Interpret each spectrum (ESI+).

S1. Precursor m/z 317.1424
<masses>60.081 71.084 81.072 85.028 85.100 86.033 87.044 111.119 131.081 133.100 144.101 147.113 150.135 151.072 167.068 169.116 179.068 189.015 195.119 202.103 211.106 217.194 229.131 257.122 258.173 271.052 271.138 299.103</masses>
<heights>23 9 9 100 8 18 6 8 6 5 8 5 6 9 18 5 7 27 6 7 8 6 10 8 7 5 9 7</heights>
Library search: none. No confident formula. By mass alone: 131.081 C5H11N2O2+, 87.044 C4H7O2+, 85.100 C6H13+, 85.028 C4H5O2+, 60.081 C3H10N+.

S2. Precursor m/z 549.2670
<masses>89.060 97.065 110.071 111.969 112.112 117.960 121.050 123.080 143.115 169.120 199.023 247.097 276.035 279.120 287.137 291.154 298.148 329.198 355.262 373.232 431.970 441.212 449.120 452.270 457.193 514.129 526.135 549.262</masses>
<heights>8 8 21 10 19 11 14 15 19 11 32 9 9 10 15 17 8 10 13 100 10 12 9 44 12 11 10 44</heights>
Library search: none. No confident formula. Neutral losses: C6H8O6 to 373.232. By mass alone: 112.112 C7H14N+, 110.071 C5H8N3+, 89.060 C4H9O2+.

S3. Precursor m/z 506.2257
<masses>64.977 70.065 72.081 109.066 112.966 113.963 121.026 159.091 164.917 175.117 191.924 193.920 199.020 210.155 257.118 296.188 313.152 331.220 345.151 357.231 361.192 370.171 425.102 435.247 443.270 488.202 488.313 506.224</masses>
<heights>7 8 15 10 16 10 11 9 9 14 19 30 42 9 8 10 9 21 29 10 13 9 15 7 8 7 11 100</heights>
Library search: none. No confident formula. By mass alone: 72.081 C4H10N+, 70.065 C4H8N+.

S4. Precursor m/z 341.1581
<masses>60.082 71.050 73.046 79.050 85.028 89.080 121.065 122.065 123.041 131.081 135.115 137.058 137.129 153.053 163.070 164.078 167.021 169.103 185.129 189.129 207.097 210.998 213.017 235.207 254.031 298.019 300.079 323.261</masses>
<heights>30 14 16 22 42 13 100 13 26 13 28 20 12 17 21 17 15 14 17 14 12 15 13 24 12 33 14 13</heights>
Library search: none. No confident formula. By mass alone: 131.081 C5H11N2O2+, 85.028 C4H5O2+, 60.082 C3H10N+.

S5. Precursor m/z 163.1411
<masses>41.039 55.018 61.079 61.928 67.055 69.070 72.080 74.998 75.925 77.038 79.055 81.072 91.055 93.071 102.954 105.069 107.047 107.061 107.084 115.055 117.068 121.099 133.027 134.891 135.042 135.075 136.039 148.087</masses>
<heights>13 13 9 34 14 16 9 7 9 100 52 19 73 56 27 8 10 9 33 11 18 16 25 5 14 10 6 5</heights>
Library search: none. No confident formula.

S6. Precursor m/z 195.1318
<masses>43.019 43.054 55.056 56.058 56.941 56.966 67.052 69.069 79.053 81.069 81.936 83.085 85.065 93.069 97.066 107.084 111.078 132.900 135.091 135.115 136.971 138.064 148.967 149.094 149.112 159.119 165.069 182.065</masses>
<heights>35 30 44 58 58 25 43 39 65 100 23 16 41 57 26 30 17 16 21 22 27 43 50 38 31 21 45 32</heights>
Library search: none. No confident formula. By mass alone: 43.054 C3H7+.

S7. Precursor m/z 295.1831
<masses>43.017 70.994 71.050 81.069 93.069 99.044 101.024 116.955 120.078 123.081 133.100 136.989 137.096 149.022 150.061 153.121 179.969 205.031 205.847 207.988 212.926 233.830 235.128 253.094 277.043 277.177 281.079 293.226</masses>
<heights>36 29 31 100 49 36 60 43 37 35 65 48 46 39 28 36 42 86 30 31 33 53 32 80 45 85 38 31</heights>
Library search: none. No confident formula. By mass alone: 123.081 C8H11O+, 71.050 C4H7O+, 43.017 C2H3O+.

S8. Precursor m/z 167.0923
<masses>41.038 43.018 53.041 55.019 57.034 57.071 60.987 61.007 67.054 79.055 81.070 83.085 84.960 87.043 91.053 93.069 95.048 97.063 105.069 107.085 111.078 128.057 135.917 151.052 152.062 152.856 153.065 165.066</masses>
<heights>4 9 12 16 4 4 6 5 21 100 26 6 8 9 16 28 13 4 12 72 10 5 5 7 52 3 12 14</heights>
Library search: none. No confident formula. By mass alone: 107.085 C8H11+, 105.069 C8H9+, 93.069 C7H9+.

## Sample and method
Organism: Homo sapiens
MS platform: 6545 Q-TOF LC/MS
Title: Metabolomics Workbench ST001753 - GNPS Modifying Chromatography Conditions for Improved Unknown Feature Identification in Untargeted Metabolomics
Keywords: GNPS
